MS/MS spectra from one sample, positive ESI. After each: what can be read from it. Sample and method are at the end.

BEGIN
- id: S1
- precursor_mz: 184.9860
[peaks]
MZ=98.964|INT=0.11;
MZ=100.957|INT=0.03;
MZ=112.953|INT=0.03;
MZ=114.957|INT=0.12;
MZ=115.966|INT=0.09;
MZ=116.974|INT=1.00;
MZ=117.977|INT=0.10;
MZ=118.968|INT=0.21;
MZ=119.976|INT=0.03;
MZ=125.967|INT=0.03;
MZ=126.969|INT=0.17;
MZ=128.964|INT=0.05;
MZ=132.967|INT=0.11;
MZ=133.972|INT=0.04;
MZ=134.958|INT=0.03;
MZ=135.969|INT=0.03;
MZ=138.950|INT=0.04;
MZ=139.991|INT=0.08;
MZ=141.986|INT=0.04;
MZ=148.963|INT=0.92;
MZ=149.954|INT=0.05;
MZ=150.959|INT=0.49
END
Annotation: Likely inorganic or metal-containing ion. Retention 12.4 min.

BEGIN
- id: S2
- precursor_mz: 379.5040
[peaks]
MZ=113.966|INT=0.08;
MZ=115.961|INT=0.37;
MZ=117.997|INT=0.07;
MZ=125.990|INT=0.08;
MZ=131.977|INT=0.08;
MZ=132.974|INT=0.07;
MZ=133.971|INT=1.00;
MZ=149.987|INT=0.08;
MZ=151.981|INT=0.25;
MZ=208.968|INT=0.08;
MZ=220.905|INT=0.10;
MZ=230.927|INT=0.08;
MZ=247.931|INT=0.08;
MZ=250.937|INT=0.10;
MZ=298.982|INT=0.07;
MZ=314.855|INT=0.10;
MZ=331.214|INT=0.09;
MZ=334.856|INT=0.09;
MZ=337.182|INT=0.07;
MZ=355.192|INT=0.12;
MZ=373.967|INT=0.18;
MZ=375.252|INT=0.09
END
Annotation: Likely inorganic or metal-containing ion. A better scan would help confirm this. Retention 12.6 min.

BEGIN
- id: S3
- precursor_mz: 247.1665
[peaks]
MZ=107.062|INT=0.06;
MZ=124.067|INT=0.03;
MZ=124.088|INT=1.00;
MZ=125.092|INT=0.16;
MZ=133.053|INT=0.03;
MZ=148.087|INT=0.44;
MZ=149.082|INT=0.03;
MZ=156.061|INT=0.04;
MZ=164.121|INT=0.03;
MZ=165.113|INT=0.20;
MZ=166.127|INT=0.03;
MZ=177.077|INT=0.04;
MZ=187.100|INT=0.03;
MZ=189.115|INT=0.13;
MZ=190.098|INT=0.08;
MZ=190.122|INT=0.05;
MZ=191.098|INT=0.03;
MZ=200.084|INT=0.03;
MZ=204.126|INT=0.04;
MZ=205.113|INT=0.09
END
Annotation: Ion formula probably C12H19N6+. Retention 12.2 min.

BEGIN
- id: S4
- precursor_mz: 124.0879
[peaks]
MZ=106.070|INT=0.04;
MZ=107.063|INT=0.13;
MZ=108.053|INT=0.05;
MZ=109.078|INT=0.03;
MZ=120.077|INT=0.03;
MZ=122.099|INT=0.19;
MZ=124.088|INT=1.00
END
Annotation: Neutral losses: NH3 to 107.063. Ion formula probably C6H10N3+. A better scan would help confirm this. Retention 12.2 min.

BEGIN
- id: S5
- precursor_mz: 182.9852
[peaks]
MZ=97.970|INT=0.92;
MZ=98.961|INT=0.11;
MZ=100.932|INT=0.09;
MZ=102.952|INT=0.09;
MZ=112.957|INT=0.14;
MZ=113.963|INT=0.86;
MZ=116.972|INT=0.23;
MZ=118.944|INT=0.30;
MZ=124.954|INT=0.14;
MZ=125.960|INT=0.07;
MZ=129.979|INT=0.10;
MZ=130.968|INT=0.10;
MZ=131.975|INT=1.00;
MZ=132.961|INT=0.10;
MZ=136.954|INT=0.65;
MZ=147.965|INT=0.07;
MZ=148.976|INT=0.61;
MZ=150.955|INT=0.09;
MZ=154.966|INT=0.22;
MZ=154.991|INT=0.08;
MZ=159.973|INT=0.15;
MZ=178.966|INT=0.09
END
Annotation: Likely inorganic or metal-containing ion. Retention 12.7 min.

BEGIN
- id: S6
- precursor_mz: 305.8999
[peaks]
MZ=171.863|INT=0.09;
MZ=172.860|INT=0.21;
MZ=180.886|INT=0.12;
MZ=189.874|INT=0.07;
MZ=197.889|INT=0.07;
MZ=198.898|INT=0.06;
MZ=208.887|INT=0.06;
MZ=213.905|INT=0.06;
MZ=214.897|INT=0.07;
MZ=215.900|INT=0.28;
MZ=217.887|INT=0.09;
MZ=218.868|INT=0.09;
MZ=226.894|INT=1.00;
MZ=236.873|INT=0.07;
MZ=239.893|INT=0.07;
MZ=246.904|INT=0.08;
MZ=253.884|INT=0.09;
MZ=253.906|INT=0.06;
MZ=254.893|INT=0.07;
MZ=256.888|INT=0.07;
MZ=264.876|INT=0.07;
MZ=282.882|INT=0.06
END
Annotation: Likely inorganic or metal-containing ion. A better scan would help confirm this. Retention 12.7 min.

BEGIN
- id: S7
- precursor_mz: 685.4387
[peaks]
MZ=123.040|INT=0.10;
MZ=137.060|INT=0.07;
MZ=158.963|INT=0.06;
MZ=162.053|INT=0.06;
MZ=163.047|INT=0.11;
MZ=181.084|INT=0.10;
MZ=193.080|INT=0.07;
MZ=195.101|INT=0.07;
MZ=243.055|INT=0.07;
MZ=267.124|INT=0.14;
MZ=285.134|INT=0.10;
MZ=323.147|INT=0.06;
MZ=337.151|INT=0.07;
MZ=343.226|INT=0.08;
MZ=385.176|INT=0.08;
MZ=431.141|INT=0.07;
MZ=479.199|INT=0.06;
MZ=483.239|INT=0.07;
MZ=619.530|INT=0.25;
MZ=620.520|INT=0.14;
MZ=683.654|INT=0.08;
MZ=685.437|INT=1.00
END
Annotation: Ion formula probably C35H67NaO9P+. Another ion of the same compound would help confirm this. Retention 12.0 min.

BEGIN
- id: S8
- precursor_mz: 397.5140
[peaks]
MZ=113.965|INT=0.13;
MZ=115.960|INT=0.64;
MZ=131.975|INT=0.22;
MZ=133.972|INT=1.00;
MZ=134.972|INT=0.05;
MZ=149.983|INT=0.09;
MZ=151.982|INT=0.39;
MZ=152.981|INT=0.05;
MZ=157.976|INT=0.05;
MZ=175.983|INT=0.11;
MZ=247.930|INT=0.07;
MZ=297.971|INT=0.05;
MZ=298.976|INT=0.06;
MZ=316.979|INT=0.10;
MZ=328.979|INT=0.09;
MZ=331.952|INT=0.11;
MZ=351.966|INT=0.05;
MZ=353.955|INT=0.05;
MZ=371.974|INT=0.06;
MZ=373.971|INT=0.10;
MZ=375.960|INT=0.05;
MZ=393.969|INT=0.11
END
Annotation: Likely inorganic or metal-containing ion. Retention 12.9 min.

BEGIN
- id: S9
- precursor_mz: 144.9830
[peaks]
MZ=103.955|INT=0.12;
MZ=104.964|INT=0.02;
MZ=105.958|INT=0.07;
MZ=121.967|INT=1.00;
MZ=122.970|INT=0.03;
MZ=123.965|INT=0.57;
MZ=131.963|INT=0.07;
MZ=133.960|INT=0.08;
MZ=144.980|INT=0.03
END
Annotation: Likely inorganic or metal-containing ion. Retention 12.2 min.

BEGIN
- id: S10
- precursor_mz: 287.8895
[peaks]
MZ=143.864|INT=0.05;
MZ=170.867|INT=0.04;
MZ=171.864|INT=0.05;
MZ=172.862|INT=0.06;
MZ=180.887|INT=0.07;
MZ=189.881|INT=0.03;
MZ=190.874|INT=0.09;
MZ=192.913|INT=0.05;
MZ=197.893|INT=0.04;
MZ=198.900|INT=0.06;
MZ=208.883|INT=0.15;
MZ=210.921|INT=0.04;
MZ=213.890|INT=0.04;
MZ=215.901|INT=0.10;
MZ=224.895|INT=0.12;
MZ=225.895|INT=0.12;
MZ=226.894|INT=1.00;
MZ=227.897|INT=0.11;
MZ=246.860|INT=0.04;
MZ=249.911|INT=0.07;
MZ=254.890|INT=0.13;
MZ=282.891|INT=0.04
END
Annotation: Likely inorganic or metal-containing ion. A better scan would help confirm this. Retention 12.7 min.

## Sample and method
Organism: Bacillus subtilis
Mass spectrometer: maXis
Study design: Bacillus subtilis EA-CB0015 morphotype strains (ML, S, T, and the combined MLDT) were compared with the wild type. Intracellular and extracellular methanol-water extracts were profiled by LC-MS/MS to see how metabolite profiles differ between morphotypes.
Run details: genotype: morphotype ML; strain: EA-CB0015
Study: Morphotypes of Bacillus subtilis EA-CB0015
